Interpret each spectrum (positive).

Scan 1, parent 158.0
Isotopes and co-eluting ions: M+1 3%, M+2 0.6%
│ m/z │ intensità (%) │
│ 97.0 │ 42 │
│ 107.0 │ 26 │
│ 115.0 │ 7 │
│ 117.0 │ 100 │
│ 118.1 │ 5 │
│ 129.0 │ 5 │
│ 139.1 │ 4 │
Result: Likely inorganic or metal-containing ion. This scan alone may not settle the call. Confidence 0.76. RT 1601 s. CE 35.

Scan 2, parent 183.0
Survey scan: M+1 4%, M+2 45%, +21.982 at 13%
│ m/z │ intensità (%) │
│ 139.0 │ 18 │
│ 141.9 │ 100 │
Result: Likely inorganic or metal-containing ion. Confidence 0.65. RT 3420 s. CE 35.

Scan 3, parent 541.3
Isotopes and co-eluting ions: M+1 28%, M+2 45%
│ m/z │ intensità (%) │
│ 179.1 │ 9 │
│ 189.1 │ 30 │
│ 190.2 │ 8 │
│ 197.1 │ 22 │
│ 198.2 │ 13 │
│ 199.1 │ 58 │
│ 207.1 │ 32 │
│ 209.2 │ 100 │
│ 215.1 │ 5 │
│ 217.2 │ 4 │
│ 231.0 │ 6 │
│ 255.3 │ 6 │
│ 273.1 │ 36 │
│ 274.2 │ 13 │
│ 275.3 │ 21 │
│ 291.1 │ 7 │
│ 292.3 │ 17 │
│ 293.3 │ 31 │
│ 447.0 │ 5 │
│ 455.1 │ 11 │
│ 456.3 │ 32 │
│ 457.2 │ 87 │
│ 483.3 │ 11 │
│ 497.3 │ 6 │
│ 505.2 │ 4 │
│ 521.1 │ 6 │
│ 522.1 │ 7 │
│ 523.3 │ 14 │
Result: Best ion formula, uncertain: C29H35FN3O6+. The selected precursor is its M+1 isotope peak. RT 1736 s. CE 35.

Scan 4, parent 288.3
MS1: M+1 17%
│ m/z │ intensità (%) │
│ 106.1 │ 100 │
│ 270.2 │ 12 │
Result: Best ion formula, uncertain: C16H34NO3+. RT 2415 s. CE 35.

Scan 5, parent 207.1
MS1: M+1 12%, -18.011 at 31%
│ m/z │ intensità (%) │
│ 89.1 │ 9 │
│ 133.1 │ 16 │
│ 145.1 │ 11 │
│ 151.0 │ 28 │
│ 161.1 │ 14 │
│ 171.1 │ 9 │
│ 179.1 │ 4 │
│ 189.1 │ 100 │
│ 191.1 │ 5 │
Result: Best ion formula, uncertain: C12H15O3+. This ion alone may not settle the call. RT 1786 s. CE 35.

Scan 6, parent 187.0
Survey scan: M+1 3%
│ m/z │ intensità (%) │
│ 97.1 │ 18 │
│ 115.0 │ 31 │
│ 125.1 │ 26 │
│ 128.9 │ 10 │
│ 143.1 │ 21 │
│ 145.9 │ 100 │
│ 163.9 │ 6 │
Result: Likely inorganic or metal-containing ion. This scan alone may not settle the call. Confidence 0.78. RT 2160 s. CE 35.

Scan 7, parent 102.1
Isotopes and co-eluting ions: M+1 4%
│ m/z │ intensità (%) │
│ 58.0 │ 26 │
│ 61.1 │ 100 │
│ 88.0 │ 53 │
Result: Best ion formula, uncertain: C5H12NO+. This scan alone may not settle the call. RT 2639 s. CE 35.

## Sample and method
Listed for the study as a whole: Physcomitrium patens, blank sample
Instrument: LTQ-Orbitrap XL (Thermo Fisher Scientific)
Run details: treatment: 18O treatment; tissue: gametophore; organism: Physcomitrium patens
Study: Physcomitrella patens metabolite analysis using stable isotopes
